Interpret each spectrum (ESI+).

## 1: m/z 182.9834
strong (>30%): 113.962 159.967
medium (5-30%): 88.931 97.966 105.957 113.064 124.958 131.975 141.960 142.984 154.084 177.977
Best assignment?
Likely inorganic or metal-containing ion. Retention 1.8 min.

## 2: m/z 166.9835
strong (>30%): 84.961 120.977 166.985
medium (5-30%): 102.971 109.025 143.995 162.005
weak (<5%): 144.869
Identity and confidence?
Likely inorganic or metal-containing ion. This scan alone may not settle the call. Retention 1.8 min.

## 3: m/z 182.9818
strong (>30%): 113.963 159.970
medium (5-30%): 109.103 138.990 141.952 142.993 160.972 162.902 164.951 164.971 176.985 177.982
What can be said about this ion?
Likely inorganic or metal-containing ion. This scan alone may not settle the call. Retention 1.7 min.

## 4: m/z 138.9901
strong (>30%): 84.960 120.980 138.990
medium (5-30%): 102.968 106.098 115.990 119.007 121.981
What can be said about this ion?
Likely calcium adduct ion: CaCH7O5+. This scan alone may not settle the call. Retention 1.7 min.

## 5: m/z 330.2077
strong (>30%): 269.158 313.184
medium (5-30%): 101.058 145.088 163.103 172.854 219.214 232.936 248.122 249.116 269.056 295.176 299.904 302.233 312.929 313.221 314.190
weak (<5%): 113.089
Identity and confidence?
Tentative composition C20H28NO3+. This scan alone may not settle the call. Retention 1.9 min.

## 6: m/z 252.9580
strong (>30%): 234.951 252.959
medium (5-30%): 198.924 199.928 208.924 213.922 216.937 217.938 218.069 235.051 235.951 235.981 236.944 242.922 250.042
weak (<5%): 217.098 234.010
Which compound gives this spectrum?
Likely inorganic or metal-containing ion. This scan alone may not settle the call. Retention 1.9 min.

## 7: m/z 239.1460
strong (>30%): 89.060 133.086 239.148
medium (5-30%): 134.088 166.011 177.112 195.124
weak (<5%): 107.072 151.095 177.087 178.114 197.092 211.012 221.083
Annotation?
[M+H]+ of C10H22O6, probably pentaethylene glycol, OCCOCCOCCOCCOCCO. This scan alone may not settle the call. Retention 1.8 min.
Ranked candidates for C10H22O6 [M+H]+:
- pentaethylene glycol, OCCOCCOCCOCCOCCO: 76%
- not listed: 24%
Peaks:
- m/z 89.060 C4H9O2+ (*CCOCCO)
- m/z 107.072 C4H11O3+ (*OCCOCCO)
- m/z 133.086 C6H13O3+ (*CCOCCOCCO)
- m/z 151.095 C6H15O4+ (*OCCOCCOCCO)
- m/z 177.112 C8H17O4+ (*CCOCCOCCOCCO)
- m/z 195.124 C8H19O5+ (loss of C2H4O)
- m/z 239.148 C10H23O6+ (precursor)

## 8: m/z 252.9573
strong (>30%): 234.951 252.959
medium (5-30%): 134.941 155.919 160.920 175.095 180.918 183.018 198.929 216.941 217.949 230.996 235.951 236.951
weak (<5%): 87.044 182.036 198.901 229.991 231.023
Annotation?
Likely inorganic or metal-containing ion. Retention 1.6 min.

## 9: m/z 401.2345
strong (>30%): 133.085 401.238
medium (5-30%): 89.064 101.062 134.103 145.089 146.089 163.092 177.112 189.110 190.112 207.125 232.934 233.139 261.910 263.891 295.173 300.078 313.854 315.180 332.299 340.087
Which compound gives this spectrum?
Ion formula C17H37O10+; adduct and structure open. This scan alone may not settle the call. Retention 2.4 min.

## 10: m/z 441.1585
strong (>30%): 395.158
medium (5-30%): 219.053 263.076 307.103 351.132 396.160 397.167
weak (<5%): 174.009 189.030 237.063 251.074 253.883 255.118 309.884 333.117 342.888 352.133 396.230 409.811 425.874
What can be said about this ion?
Formula candidates: C22H25N4O4S+ (82% of fragment height). Retention 2.2 min.

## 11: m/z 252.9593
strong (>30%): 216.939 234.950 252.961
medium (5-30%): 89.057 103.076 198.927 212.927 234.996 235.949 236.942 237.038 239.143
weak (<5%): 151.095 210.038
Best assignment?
Likely inorganic or metal-containing ion. Retention 1.6 min.

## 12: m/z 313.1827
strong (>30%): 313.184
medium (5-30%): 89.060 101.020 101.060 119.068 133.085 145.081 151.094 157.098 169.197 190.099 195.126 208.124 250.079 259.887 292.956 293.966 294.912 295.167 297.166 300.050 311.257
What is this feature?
Tentative composition C13H29O8+. This scan alone may not settle the call. Retention 1.9 min.

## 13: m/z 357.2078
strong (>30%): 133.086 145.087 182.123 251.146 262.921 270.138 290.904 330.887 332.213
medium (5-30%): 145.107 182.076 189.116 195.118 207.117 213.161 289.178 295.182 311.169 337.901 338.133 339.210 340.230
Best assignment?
Tentative composition C15H33O9+. This scan alone may not settle the call. Retention 2.1 min.

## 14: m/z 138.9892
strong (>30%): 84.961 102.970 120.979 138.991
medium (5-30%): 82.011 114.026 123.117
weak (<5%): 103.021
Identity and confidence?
Likely calcium adduct ion: CaCH7O5+. Retention 1.7 min.

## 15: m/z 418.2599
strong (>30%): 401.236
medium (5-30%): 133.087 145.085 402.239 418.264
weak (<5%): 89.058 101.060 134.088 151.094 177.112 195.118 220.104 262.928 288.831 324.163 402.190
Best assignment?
C17H40NO10+; most likely C17H36O10 as [M+NH4]+. No structure assigned. Retention 2.3 min.
Ranked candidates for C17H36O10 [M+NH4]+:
- OCCOCCOCCOCCOCC(O)COCCOCCOCCO (in silico): 6%
- OCCOCCOCCOCCOCCOCC(O)COCCOCCO (in silico): 5%
- not listed: 89%
Peaks:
- m/z 133.087 C6H13O3+
- m/z 145.085 C7H13O3+
- m/z 177.112 C8H17O4+
- m/z 401.236 C17H37O10+ (loss of NH3)
- m/z 418.264 C17H40NO10+ (precursor)

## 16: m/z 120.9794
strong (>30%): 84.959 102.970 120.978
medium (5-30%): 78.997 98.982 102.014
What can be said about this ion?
Likely inorganic or metal-containing ion. This scan alone may not settle the call. Retention 2.3 min.

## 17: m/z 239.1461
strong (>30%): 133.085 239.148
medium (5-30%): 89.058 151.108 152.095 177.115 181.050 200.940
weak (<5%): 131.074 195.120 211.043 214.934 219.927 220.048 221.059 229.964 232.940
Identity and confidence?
[M+H]+ of C10H22O6, probably pentaethylene glycol, OCCOCCOCCOCCOCCO. This scan alone may not settle the call. Retention 1.6 min.
Ranked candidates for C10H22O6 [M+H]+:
- pentaethylene glycol, OCCOCCOCCOCCOCCO: 77%
- not listed: 23%
Peaks:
- m/z 89.058 C4H9O2+ (*CCOCCO)
- m/z 133.085 C6H13O3+ (*CCOCCOCCO)
- m/z 239.148 C10H23O6+ (precursor)

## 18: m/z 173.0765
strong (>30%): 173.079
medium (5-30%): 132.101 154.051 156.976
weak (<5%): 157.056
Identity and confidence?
Tentative composition C6H14NaO4+. This ion alone may not settle the call. Retention 1.8 min.

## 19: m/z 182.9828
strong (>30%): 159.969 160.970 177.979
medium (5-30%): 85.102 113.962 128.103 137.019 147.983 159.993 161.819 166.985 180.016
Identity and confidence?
Likely inorganic or metal-containing ion. This scan alone may not settle the call. Retention 1.7 min.

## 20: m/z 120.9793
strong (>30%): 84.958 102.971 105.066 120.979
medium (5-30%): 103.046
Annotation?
Likely inorganic or metal-containing ion. This scan alone may not settle the call. Retention 2.4 min.

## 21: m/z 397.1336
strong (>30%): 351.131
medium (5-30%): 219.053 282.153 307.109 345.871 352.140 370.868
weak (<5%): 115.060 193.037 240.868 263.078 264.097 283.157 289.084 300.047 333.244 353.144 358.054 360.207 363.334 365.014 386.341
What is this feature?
Precursor loses CH2O2 to 351.131. Formula candidates: C20H21N4O3S+ (62% of fragment height). Retention 1.9 min.

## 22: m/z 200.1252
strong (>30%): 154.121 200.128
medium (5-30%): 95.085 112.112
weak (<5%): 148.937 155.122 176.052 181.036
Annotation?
Precursor loses CH2O2 to 154.121. Retention 2.1 min.

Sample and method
Sample origin: Homo sapiens
Acquired on: maXis
Method: C18 reverse phase, ESI positive, maXis
Clinical group: healthy
Extract: ethanol-water 1:1
Material: facial skin swab
Dataset: Shiseido skin samples
